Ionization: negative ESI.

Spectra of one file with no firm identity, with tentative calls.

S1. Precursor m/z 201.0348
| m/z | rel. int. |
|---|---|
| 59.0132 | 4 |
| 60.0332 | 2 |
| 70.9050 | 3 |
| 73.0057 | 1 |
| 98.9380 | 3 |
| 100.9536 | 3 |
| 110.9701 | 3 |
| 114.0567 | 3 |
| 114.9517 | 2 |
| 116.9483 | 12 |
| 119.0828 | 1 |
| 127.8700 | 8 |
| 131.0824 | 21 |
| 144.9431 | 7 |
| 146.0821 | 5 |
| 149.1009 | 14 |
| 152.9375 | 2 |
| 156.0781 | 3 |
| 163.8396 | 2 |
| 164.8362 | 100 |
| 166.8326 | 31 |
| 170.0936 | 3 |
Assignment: Likely inorganic or metal-containing ion.

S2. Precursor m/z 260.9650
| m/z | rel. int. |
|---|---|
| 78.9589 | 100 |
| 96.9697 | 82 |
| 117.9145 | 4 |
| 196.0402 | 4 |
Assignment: Likely inorganic or metal-containing ion.

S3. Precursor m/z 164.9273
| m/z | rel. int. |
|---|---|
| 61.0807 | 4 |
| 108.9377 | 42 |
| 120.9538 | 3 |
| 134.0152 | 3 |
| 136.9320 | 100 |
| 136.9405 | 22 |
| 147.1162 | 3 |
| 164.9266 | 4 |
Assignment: Likely inorganic or metal-containing ion.

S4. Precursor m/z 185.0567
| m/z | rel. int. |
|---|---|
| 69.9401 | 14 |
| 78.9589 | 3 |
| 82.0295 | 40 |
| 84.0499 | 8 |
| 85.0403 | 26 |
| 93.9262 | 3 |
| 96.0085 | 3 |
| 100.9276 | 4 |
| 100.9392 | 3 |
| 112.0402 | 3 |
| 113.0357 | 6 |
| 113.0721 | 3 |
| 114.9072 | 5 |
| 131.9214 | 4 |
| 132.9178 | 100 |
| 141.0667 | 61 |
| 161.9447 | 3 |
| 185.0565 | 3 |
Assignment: Mass differences fit CO2 to 141.0667.

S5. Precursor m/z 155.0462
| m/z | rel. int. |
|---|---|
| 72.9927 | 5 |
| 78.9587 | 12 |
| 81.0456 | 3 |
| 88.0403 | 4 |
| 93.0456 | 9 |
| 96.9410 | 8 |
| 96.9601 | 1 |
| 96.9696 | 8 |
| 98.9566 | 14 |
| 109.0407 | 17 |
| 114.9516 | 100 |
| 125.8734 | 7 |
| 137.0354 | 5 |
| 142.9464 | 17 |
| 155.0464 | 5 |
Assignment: Ion formula C6H7N2O3-; adduct and structure open. Much of the strong signal is not assigned to this ion.

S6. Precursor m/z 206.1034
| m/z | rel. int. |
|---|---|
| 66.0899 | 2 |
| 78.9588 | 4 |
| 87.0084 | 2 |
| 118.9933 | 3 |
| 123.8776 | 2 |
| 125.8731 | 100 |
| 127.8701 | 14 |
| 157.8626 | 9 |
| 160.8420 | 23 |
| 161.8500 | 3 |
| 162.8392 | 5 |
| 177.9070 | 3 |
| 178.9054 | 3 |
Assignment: Ion formula probably C8H16NO5-. Much of the strong signal is not assigned to this ion.

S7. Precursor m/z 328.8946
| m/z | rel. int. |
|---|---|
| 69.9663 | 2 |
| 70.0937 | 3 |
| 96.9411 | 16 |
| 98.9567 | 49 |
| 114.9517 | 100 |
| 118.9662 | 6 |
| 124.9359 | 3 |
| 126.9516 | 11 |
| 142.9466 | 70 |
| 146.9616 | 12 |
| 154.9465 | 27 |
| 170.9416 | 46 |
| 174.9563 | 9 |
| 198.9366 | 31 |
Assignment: Likely inorganic or metal-containing ion.

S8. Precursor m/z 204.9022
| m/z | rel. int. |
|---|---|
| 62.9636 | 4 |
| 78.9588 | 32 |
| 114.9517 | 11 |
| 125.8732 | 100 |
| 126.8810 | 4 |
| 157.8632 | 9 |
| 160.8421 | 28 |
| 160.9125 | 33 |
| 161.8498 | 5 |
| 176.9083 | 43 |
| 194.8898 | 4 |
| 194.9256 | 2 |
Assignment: Likely inorganic or metal-containing ion.

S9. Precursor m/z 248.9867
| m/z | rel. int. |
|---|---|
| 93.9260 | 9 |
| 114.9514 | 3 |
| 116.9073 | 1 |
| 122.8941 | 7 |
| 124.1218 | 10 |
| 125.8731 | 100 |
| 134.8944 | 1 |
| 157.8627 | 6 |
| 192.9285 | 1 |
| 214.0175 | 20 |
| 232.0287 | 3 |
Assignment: Likely inorganic or metal-containing ion.

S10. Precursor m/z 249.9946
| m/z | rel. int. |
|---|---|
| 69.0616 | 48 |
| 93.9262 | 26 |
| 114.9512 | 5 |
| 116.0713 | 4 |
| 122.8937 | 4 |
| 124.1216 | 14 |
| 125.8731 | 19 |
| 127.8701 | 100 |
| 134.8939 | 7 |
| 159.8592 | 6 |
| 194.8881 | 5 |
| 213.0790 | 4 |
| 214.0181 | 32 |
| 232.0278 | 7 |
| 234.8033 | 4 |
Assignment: Likely inorganic or metal-containing ion.

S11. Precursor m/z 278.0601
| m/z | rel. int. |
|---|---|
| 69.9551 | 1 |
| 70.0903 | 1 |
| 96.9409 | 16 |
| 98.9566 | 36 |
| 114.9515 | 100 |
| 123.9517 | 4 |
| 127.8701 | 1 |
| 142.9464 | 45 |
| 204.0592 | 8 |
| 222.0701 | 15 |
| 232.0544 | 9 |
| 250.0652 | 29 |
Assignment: Likely inorganic or metal-containing ion.

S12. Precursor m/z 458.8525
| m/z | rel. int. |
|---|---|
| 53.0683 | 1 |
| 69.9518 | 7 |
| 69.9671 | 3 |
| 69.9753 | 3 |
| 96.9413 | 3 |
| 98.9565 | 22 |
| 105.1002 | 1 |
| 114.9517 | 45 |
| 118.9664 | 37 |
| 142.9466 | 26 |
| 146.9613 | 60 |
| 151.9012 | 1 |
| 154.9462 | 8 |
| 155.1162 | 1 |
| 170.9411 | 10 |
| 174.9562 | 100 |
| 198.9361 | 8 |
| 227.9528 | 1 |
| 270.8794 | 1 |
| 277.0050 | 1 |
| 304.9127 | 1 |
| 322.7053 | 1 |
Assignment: Likely inorganic or metal-containing ion.

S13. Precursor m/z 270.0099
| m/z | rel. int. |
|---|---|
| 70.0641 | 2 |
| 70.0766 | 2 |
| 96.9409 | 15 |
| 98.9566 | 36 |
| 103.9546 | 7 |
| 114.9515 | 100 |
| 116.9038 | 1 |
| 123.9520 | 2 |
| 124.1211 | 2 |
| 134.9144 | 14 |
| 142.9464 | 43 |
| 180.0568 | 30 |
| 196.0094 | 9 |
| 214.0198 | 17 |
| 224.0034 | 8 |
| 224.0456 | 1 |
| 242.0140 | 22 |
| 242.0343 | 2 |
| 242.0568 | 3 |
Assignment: Likely inorganic or metal-containing ion.

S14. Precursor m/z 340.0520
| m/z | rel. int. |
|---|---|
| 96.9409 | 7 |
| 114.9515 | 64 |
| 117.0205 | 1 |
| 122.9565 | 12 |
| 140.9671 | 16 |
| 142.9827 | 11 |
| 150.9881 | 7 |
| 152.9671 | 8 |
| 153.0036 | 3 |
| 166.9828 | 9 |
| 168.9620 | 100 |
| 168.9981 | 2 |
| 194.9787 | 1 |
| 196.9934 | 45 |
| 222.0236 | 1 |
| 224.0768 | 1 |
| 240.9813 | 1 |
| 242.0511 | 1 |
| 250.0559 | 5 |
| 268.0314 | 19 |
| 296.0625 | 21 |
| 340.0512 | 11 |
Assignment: Likely inorganic or metal-containing ion.

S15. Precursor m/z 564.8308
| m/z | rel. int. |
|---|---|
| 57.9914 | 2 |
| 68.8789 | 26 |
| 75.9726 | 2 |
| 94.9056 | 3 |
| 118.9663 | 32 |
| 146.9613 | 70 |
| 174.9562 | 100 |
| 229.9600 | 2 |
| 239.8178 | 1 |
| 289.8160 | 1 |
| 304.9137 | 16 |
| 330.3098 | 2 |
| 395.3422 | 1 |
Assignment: Likely inorganic or metal-containing ion.

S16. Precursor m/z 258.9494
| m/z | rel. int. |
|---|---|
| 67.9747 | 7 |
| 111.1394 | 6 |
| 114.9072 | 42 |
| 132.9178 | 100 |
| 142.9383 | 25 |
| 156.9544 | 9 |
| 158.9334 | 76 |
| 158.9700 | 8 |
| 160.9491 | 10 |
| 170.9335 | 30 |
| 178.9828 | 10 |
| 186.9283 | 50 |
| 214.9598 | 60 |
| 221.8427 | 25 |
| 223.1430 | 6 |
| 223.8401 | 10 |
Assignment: Likely inorganic or metal-containing ion.

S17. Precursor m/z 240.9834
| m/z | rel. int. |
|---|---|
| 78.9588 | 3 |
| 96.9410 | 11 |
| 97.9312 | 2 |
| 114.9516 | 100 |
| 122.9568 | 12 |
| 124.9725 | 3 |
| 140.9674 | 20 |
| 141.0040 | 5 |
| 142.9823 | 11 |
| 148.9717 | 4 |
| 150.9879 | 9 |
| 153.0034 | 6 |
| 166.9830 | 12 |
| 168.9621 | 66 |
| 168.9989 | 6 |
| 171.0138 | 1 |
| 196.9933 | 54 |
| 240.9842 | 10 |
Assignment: Likely inorganic or metal-containing ion.

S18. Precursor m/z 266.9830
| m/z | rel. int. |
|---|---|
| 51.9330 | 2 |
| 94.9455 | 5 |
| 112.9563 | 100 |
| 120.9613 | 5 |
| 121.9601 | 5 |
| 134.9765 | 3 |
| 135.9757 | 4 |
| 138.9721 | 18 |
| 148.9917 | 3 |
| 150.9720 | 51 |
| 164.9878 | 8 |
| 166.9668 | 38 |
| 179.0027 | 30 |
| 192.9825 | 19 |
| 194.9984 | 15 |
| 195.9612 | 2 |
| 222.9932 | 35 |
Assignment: Likely inorganic or metal-containing ion.

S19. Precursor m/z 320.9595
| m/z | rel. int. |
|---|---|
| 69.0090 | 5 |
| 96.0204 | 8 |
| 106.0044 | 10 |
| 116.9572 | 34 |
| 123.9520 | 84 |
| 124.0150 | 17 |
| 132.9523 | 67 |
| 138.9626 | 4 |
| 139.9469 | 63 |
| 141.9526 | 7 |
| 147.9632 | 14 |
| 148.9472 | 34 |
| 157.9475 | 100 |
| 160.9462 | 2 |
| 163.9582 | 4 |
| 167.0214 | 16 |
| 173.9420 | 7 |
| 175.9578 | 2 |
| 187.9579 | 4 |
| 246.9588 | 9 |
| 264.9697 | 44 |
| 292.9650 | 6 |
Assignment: Likely inorganic or metal-containing ion.

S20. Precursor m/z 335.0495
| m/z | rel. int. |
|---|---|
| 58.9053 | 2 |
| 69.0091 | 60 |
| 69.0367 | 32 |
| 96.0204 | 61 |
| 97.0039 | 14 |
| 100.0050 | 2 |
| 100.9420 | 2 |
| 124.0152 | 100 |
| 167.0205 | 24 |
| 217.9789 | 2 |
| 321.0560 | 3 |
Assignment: Unknown.

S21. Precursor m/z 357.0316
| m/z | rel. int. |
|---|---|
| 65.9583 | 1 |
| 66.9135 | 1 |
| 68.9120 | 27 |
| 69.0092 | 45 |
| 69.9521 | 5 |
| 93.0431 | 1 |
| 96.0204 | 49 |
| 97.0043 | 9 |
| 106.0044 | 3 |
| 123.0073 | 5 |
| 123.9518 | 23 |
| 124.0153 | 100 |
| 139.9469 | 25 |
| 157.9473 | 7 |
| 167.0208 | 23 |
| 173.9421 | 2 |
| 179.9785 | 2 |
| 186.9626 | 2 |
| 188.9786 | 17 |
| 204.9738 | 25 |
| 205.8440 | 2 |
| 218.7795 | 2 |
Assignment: No confident match or formula.

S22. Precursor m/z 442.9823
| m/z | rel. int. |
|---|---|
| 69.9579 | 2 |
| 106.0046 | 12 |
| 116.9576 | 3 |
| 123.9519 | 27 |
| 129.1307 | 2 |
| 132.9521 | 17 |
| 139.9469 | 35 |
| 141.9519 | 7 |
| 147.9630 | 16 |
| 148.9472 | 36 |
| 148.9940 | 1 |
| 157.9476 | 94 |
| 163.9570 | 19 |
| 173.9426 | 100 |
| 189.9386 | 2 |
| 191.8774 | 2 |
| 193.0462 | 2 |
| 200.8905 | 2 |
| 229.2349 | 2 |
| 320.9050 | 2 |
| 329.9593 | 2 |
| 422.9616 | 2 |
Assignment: Likely inorganic or metal-containing ion.
